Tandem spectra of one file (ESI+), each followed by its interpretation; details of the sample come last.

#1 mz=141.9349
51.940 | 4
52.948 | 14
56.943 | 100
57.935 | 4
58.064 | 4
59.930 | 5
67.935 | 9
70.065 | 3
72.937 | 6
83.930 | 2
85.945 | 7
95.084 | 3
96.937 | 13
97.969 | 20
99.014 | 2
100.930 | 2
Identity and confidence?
Reads as inorganic or metal-containing ion. (p = 0.80).

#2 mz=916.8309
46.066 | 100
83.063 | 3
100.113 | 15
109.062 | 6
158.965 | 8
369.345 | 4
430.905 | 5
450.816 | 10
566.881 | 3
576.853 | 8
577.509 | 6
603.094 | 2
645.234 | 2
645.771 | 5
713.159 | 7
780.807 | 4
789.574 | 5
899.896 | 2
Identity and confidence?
Ion formula probably C58H110NO6+. (p = 0.88).

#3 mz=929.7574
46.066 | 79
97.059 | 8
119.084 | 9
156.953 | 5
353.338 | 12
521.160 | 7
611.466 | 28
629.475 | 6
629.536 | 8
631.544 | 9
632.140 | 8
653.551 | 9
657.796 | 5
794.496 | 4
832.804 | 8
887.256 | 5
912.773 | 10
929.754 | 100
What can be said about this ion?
Ion formula probably C61H101O6+.

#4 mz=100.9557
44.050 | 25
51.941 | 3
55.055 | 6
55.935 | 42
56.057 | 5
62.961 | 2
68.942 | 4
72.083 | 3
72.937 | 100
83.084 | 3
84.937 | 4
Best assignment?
Precursor loses CH3NO to 55.935. No confident formula. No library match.

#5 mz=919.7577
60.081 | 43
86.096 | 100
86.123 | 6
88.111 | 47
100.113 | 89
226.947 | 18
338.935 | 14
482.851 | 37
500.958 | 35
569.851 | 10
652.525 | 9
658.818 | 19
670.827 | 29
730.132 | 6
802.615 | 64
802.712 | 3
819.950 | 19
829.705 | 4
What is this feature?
By mass alone: 100.113 C6H14N+, 88.111 C5H14N+, 86.096 C5H12N+, 60.081 C3H10N+. Commonly read as 86.096 (leucine or isoleucine immonium), though other structures fit. No confident formula. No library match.

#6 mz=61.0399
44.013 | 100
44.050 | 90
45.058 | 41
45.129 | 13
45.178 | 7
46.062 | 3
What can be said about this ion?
Ion formula probably CH5N2O+.

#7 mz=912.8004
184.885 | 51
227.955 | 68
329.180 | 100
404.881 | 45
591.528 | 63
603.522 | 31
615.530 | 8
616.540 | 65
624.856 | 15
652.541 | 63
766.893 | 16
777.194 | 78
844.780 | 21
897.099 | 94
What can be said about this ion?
Ion formula C58H106NO6+; adduct and structure open.

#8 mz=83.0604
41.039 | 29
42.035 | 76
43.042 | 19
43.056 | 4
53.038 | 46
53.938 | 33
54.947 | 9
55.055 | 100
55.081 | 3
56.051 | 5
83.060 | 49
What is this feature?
Ion formula C4H7N2+; adduct and structure open.

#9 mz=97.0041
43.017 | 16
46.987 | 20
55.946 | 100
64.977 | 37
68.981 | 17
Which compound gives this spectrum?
Reads as inorganic or metal-containing ion. (p = 0.80).

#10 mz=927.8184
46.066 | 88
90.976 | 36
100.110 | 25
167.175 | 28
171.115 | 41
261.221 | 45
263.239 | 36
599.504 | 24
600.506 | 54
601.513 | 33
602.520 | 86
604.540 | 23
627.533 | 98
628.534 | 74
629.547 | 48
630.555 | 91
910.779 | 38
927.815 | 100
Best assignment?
By mass alone: 46.066 C2H8N+. No confident formula. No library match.

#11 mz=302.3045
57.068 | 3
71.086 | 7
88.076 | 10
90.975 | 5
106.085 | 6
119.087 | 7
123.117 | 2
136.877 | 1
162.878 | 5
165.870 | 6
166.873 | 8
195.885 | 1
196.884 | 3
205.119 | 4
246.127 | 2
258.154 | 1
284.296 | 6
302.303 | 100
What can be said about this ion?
Ion formula C18H40NO2+; adduct and structure open.

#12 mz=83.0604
41.039 | 75 C3H5+ loss of CH2N2
42.034 | 28 C2H4N+ loss of C2H3N
43.041 | 8
43.055 | 15 C3H7+ loss of CN2
53.939 | 11
55.055 | 100
56.052 | 3
68.037 | 11
83.060 | 77 C4H7N2+ (precursor)
What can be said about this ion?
Likely formula C4H6N2 ([M+H]+, ion C4H7N2+). (p = 0.97).

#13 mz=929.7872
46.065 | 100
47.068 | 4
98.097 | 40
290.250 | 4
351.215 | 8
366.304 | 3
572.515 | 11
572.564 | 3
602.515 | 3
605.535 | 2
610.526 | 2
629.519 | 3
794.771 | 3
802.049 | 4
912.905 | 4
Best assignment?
By mass alone: 98.097 C6H12N+, 46.065 C2H8N+. No confident formula. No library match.

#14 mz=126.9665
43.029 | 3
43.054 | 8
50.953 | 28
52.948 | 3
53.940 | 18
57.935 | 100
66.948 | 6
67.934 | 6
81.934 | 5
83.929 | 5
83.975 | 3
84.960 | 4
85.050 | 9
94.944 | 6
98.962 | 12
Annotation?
Reads as inorganic or metal-containing ion. (p = 0.80).

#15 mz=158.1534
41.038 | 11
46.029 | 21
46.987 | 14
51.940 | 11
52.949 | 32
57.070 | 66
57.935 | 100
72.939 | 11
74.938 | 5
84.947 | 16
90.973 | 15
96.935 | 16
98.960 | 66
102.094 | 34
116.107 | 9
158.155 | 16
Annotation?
Ion formula probably C9H20NO+. This spectrum alone may not be enough to confirm it. Much of the strong signal is not assigned to this ion.

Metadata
Source: Homo sapiens
MS platform: 6545 Q-TOF LC/MS
Project: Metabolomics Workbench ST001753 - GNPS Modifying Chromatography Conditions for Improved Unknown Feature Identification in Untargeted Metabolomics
